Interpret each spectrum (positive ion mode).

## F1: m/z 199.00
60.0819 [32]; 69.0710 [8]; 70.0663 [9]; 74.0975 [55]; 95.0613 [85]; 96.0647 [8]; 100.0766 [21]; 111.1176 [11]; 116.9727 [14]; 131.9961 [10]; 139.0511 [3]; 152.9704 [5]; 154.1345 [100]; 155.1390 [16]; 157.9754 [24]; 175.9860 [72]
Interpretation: Formula: undetermined. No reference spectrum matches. Retention time: 8.9 min.

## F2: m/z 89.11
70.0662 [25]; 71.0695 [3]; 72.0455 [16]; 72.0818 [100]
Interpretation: Low-mass fragments fit 72.0818 C4H10N+. Formula: undetermined. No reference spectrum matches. Retention time: 8.9 min.

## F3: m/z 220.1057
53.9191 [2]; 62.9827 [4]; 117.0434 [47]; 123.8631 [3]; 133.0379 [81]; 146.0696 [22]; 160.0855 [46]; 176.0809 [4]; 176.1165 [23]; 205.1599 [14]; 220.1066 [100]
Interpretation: Formula: undetermined. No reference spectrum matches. Retention time: 8.9 min.

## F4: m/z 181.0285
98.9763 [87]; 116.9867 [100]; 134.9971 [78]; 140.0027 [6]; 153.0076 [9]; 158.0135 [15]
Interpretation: Reads as calcium adduct ion (CaC6H9N2O2+). Estimated probability 0.89. Retention time: 8.9 min.

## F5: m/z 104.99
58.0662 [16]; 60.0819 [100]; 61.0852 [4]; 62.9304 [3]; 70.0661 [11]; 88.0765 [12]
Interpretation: Formula: undetermined. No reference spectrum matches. Retention time: 8.9 min.

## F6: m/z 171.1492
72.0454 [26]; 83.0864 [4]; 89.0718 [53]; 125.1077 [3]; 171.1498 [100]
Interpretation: Low-mass fragments fit 125.1077 C7H13N2+, 89.0718 C3H9N2O+, 83.0864 C6H11+, 72.0454 C3H6NO+. Formula: undetermined. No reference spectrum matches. Retention time: 9.0 min.

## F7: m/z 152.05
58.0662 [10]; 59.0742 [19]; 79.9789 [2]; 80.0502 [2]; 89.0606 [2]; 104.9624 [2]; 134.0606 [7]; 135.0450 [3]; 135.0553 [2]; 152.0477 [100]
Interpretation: Low-mass fragments fit 89.0606 C4H9O2+, 58.0662 C3H8N+. Formula: undetermined. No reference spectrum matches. Retention time: 9.0 min.

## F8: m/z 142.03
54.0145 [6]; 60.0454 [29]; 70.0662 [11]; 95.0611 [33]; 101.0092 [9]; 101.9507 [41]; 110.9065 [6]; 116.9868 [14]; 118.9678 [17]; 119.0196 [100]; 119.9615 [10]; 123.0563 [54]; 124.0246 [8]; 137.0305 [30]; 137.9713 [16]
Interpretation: Low-mass fragments fit 95.0611 C5H7N2+. Formula: undetermined. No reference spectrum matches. Retention time: 9.0 min.

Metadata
Organism or sample type: Paenibacillus_sp
Acquired on: Q Exactive
Preparation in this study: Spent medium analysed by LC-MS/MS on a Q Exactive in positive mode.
Strain: URHA0014
Treatment: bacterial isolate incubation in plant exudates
Method: Q Exactive, positive mode, LC-MS/MS
Material: spent medium
Dataset: Avena isolates exudates uptake
Tags: Avena, isolates, exudates, uptake
